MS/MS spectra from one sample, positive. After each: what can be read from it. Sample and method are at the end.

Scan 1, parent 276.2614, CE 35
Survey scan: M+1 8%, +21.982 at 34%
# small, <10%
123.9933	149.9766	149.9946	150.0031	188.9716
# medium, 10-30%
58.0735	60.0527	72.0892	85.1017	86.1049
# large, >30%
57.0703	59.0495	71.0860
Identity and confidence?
Likely formula C16H34O3 ([M+H]+, ion C16H35O3+). The selected precursor is its M+1 isotope peak. Estimated probability 0.92. Observed at 763 s.

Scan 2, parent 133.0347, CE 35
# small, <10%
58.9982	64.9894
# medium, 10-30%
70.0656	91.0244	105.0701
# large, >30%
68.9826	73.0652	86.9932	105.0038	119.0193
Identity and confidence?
Probably not a sample metabolite as such: magnesium adduct ion, MgC3H9O4+. Estimated probability 0.97. The spectrum may be mixed. Observed at 760 s.

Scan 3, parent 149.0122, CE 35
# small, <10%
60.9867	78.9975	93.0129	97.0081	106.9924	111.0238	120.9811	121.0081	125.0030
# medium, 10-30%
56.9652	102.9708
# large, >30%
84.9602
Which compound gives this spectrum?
Probably not a sample metabolite as such: calcium adduct ion, CaC3H9O4+. Estimated probability 0.54. The spectrum may be mixed. Observed at 760 s.

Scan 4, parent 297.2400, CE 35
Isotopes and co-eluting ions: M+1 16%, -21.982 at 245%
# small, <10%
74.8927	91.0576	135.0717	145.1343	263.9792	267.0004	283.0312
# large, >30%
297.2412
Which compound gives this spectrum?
Likely siloxane background ion. A better scan would help confirm this. Estimated probability 0.93. Observed at 758 s.

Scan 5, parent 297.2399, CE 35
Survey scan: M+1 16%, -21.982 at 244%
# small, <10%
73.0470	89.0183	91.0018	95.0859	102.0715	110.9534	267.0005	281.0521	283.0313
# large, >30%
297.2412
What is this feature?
Likely siloxane background ion. A better scan would help confirm this. Estimated probability 0.93. Observed at 762 s.

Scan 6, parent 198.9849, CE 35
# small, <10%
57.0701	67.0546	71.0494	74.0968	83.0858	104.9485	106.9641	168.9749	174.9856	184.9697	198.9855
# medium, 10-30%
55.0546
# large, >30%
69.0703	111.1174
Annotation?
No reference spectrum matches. No formula scored well. The spectrum may be mixed. Observed at 761 s.

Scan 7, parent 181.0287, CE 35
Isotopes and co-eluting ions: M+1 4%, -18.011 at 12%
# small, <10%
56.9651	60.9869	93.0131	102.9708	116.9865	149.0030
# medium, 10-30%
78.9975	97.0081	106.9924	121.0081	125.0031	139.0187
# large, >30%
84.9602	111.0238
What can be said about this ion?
Probably not a sample metabolite as such: calcium adduct ion, CaC6H9N2O2+. Estimated probability 0.78. Observed at 759 s.

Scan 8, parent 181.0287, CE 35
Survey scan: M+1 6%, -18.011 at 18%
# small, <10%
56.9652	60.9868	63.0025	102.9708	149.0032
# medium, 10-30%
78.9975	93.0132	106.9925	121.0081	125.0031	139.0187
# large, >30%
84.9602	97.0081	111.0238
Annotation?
Probably not a sample metabolite as such: calcium adduct ion, CaC6H9N2O2+. Estimated probability 0.78. Observed at 765 s.

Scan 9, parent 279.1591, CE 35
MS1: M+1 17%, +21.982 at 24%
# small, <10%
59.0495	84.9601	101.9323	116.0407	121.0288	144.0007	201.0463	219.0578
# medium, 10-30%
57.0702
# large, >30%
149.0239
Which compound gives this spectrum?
Likely Dibutyl phthalate, CCCCOC(=O)c1ccccc1C(=O)OCCCC or a close isomer (C16H22O4, [M+H]+). Class: Benzene and substituted derivatives. Estimated probability 0.82. Observed at 763 s.
Annotated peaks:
57.0702 C4H9+
121.0288 C7H5O2+
149.0239 C8H5O3+
Ranked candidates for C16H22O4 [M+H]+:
0.82 Dibutyl phthalate, CCCCOC(=O)c1ccccc1C(=O)OCCCC
0.06 Diisobutyl phthalate, CC(C)COC(=O)c1ccccc1C(=O)OCC(C)C
0.12 none of these

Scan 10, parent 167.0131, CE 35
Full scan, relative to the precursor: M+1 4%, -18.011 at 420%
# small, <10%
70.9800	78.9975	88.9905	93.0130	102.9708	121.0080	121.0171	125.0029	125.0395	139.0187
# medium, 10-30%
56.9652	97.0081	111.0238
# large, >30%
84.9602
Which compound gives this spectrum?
Probably not a sample metabolite as such: calcium adduct ion, CaC5H7N2O2+. Estimated probability 0.70. Observed at 760 s.

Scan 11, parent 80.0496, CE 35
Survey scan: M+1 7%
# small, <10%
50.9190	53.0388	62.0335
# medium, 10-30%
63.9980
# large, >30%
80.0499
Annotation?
Tentative composition C5H6N+. Observed at 764 s.

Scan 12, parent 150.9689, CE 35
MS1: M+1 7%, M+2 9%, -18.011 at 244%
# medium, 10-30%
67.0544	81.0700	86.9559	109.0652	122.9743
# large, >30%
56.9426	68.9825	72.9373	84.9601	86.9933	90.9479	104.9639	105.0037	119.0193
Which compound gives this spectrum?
Probably not a sample metabolite as such: iron adduct ion, FeC2H7O4+. Estimated probability 0.97. Observed at 761 s.

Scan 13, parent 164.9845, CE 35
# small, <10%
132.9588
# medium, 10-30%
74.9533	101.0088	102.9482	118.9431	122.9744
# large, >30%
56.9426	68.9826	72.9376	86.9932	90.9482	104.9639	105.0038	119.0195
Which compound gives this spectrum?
Likely inorganic or metal-containing ion. Estimated probability 0.80. Observed at 765 s.

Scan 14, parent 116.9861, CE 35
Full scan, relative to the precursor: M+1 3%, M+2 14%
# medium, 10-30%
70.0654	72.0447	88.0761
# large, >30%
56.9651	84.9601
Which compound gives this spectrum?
Likely inorganic or metal-containing ion. A better scan would help confirm this. Estimated probability 0.78. Observed at 762 s.

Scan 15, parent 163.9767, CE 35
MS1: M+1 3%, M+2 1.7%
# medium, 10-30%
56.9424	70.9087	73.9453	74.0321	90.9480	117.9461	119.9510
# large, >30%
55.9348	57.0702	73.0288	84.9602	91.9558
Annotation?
Likely inorganic or metal-containing ion. Estimated probability 0.80. Observed at 758 s.

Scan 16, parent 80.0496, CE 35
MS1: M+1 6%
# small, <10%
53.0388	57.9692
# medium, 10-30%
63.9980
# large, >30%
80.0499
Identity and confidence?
Tentative composition C5H6N+. Observed at 759 s.

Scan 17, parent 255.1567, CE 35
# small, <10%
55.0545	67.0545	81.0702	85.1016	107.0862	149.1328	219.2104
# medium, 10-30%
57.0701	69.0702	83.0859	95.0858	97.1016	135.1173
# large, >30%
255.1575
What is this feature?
Likely formula C12H24O4 ([M+Na]+, ion C12H24NaO4+). This ion alone may not settle the call. Estimated probability 0.85. The spectrum may be mixed. Observed at 761 s.
Annotated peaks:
55.0545 C4H7+
57.0701 C4H9+
67.0545 C5H7+
69.0702 C5H9+
81.0702 C6H9+
83.0859 C6H11+
85.1016 C6H13+
95.0858 C7H11+
97.1016 C7H13+
107.0862 C8H11+
135.1173 C10H15+
149.1328 C11H17+
255.1575 precursor

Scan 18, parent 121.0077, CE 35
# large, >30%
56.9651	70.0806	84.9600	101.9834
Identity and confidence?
Likely inorganic or metal-containing ion. Estimated probability 0.65. The spectrum may be mixed. Observed at 760 s.

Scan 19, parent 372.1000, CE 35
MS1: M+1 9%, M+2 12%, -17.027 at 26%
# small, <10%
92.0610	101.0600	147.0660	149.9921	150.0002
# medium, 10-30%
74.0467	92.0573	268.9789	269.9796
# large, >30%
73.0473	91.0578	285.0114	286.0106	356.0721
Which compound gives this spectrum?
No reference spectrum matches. No formula scored well. Fragments with one fitting formula: 147.0660 C6H11O4+, 101.0600 C5H9O2+. Observed at 761 s.

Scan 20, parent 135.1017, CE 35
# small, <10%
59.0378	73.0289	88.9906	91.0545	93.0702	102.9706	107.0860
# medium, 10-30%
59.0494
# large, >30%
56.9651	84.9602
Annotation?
Tentative composition C6H15O3+. Much of the strong signal is not assigned to this ion. The spectrum may be mixed. Observed at 761 s.

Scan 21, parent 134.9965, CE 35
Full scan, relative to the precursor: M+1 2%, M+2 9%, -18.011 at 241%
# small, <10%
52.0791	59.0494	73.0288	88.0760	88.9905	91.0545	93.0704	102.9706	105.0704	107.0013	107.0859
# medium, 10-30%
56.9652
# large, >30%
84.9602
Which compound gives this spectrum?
Probably not a sample metabolite as such: calcium adduct ion, CaC2H7O4+. Estimated probability 0.78. Observed at 762 s.

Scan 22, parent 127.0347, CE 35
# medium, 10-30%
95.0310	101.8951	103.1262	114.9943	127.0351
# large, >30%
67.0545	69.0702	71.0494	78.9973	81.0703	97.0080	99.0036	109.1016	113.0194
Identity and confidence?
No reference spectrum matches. No formula scored well. Precursor loses C2H4 to 99.0036. Fragments with one fitting formula: 67.0545 C5H7+. Observed at 761 s.

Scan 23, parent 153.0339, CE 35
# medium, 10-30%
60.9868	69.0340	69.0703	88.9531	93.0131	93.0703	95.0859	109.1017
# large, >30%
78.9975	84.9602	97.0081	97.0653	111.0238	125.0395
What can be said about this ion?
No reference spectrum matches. No formula scored well. Precursor loses CO to 125.0395, C2H2O to 111.0238. The spectrum may be mixed. Observed at 759 s.

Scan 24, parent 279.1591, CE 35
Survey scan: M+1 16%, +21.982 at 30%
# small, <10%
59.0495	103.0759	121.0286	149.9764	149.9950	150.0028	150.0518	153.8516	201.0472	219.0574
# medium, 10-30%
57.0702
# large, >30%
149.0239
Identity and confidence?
Likely Dibutyl phthalate, CCCCOC(=O)c1ccccc1C(=O)OCCCC or a close isomer (C16H22O4, [M+H]+). Class: Benzene and substituted derivatives. Estimated probability 0.82. Observed at 758 s.
Annotated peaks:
57.0702 C4H9+
149.0239 C8H5O3+
Ranked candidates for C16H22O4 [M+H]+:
0.82 Dibutyl phthalate, CCCCOC(=O)c1ccccc1C(=O)OCCCC
0.06 Diisobutyl phthalate, CC(C)COC(=O)c1ccccc1C(=O)OCC(C)C
0.12 none of these

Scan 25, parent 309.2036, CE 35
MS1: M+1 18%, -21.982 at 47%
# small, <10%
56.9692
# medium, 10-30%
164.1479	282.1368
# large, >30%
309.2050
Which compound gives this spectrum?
Tentative composition C16H30NaO4+. A better scan would help confirm this. Observed at 764 s.

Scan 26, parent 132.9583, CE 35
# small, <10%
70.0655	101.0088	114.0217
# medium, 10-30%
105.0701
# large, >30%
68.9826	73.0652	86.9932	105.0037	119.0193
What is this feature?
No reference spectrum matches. No formula scored well. The spectrum may be mixed. Observed at 763 s.

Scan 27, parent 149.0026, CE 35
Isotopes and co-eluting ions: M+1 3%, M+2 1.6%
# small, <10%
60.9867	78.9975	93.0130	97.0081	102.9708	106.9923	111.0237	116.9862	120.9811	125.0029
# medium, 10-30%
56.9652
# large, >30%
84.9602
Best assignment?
Probably not a sample metabolite as such: calcium adduct ion, CaC5H5N2O+. Estimated probability 0.70. Observed at 762 s.

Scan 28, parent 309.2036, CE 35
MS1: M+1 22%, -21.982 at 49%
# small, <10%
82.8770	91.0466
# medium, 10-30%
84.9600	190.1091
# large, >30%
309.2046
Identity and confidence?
Tentative composition C16H30NaO4+. A better scan would help confirm this. Observed at 759 s.

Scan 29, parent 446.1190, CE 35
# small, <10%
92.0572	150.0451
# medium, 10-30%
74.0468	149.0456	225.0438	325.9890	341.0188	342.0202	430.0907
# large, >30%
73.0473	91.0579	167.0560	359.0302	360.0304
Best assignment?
Likely siloxane background ion. Estimated probability 0.95. Observed at 762 s.

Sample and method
Organism: Vibrio cholerae
Instrument: Thermo Fusion Orbitrap
Material: bacterial cells
Strain: N16961 background
Method: rp pos
Run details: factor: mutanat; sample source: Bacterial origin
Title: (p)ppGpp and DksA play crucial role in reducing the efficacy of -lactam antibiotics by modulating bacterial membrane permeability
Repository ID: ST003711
